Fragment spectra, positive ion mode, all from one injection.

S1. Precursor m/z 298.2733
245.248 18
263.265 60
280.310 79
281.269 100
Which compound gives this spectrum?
Tentative composition C18H36NO2+. Much of the strong signal is not assigned to this ion. RT 16.3 min.

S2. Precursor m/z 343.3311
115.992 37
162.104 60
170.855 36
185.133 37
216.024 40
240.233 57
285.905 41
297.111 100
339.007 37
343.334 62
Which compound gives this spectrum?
Tentative composition C20H43N2O2+. A better scan would help confirm this. RT 16.4 min.

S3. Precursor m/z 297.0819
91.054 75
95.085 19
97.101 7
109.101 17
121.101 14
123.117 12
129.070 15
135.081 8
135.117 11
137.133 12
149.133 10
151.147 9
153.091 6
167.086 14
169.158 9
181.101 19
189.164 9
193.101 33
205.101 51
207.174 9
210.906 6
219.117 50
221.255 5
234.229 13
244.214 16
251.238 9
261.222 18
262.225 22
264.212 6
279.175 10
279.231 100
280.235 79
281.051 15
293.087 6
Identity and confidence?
Fragments with one fitting formula: 95.085 C7H11+, 91.054 C7H7+. Commonly read as 91.054 (benzyl or tropylium), though other structures fit. No formula scored well. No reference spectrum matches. RT 16.4 min.

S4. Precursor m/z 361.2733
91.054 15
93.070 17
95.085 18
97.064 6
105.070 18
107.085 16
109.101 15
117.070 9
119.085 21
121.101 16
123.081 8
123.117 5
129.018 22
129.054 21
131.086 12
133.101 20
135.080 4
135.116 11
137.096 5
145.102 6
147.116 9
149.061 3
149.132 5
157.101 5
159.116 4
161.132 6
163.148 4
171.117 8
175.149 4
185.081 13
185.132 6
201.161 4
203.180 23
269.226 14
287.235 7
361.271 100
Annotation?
Fragments with one fitting formula: 171.117 C13H15+, 163.148 C12H19+, 161.132 C12H17+, 157.101 C12H13+, 149.132 C11H17+, 147.116 C11H15+, 145.102 C11H13+, 137.096 C9H13O+, 135.116 C10H15+, 133.101 C10H13+, 131.086 C10H11+, 129.054 C6H9O3+, 129.018 C5H5O4+, 123.117 C9H15+, 123.081 C8H11O+, 121.101 C9H13+, 119.085 C9H11+, 117.070 C9H9+, 109.101 C8H13+, 107.085 C8H11+, 105.070 C8H9+, 95.085 C7H11+, 93.070 C7H9+, 91.054 C7H7+. Commonly read as 91.054 (benzyl or tropylium), though other structures fit. No formula scored well. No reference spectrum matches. RT 16.5 min.

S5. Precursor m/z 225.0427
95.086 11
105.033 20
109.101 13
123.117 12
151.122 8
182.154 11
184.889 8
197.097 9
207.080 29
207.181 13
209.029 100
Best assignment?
No formula scored well. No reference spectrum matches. RT 16.7 min.

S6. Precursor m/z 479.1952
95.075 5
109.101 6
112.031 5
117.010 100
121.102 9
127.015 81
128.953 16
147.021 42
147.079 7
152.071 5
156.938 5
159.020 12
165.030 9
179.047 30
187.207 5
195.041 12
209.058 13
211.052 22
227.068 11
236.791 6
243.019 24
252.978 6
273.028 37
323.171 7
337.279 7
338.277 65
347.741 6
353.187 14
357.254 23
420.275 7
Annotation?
C21H37O8P2+; most likely C21H36O8P2 as [M+H]+. No structure assigned. RT 16.7 min.
Annotated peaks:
109.101 C8H13+
127.015 C2H8O4P+
147.021 C5H8O3P+
159.020 C6H8O3P+
165.030 C5H10O4P+
179.047 C6H12O4P+
209.058 C7H14O5P+
211.052 C10H12O3P+
243.019 C13H8O3P+
273.028 C7H15O7P2+
353.187 C19H30O4P+
Chance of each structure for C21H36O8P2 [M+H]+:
COP(=O)(OC)OCC1(CO)COP(Oc2ccc(C(C)(C)C)cc2C(C)(C)C)OC1 (in silico), p=0.13
something else, p=0.87

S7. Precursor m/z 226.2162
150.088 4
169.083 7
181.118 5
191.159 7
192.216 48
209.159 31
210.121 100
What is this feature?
Composition C14H28NO+; not identified further. A better scan would help confirm this. Much of the strong signal is not assigned to this ion. RT 16.9 min.

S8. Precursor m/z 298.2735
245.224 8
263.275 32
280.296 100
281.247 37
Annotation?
Composition C18H36NO2+; not identified further. Much of the strong signal is not assigned to this ion. RT 17.4 min.

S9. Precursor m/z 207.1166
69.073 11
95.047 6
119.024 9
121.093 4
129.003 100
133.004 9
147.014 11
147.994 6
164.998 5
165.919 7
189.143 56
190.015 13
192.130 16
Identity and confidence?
Composition C16H15+; not identified further. A better scan would help confirm this. Much of the strong signal is not assigned to this ion. RT 17.5 min.

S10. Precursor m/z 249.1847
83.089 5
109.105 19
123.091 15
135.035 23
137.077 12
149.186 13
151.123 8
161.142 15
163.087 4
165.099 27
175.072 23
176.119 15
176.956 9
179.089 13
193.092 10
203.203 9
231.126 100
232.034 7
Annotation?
Composition C16H25O2+; not identified further. A better scan would help confirm this. Much of the strong signal is not assigned to this ion. RT 17.6 min.

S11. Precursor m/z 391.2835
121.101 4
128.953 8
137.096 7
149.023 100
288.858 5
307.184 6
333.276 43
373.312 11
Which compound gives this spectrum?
C24H39O4+; most likely C24H38O4 as [M+H]+. No structure assigned. Likely class: Benzene and substituted derivatives. RT 17.6 min.
Annotated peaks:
121.101 C9H13+
137.096 C9H13O+
149.023 C8H5O3+
Chance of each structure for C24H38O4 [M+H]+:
Diisooctyl phthalate, CC(C)CCCCCOC(=O)c1ccccc1C(=O)OCCCCCC(C)C, p=0.06
Di-n-2-propylpentylphthalate, CCCC(CCC)COC(=O)c1ccccc1C(=O)OCC(CCC)CCC, p=0.05
Dioctyl Phthalate, CCCCCCCCOC(=O)c1ccccc1C(=O)OCCCCCCCC, p=0.05
something else, p=0.84

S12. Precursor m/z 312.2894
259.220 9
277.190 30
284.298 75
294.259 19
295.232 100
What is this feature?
Tentative composition C19H38NO2+. Much of the strong signal is not assigned to this ion. RT 17.6 min.

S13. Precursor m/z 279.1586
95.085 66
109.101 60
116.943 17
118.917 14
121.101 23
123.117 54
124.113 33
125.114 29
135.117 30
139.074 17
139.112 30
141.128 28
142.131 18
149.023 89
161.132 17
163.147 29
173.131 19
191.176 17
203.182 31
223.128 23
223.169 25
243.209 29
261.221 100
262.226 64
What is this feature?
Composition C16H23O4+; not identified further. Likely class: Benzene and substituted derivatives. RT 17.7 min.
Annotated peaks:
95.085 C7H11+
109.101 C8H13+
121.101 C9H13+
123.117 C9H15+
135.117 C10H15+
139.112 C9H15O+
141.128 C9H17O+
149.023 C8H5O3+
161.132 C12H17+
163.147 C12H19+
223.169 C14H23O2+

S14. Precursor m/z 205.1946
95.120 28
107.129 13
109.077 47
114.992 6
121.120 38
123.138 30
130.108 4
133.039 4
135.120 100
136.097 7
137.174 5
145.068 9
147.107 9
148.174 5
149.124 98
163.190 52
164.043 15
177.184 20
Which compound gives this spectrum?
Tentative composition C15H25+. Much of the strong signal is not assigned to this ion. RT 17.7 min.

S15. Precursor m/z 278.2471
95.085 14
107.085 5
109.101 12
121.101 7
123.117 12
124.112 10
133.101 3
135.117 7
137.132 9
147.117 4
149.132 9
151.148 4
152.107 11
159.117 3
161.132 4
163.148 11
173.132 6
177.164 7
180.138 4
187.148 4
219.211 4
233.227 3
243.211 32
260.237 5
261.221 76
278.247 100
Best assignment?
Likely the lipid FA 18:3 amide (C18H31NO, [M+H]+). RT 17.9 min.
Annotated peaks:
95.085 C7H11+
107.085 C8H11+
109.101 C8H13+
121.101 C9H13+
123.117 C9H15+
124.112 C8H14N+
133.101 C10H13+
135.117 C10H15+
137.132 C10H17+
147.117 C11H15+
149.132 C11H17+
151.148 C11H19+
152.107 C9H14NO+
161.132 C12H17+
163.148 C12H19+
177.164 C13H21+
180.138 C11H18NO+
219.211 C16H27+
233.227 C17H29+
243.211 C18H27+
260.237 C18H30N+
261.221 C18H29O+
278.247 C18H32NO+ precursor

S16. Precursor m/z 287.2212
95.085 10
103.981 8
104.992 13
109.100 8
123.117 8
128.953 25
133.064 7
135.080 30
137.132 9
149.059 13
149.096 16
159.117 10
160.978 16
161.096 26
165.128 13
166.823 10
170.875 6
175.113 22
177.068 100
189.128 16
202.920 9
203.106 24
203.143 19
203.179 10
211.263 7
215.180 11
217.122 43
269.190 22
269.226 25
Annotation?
Tentative composition C16H31O4+. A better scan would help confirm this. RT 18.0 min.

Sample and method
Source: Homo sapiens
Acquired on: LTQ Orbitrap Velos
Time: 18 hours
Treatment: MERS-CoV delta16 mutant infection
Method: lipidomics, positive mode
Material: Calu-3 2B4 cells
Study: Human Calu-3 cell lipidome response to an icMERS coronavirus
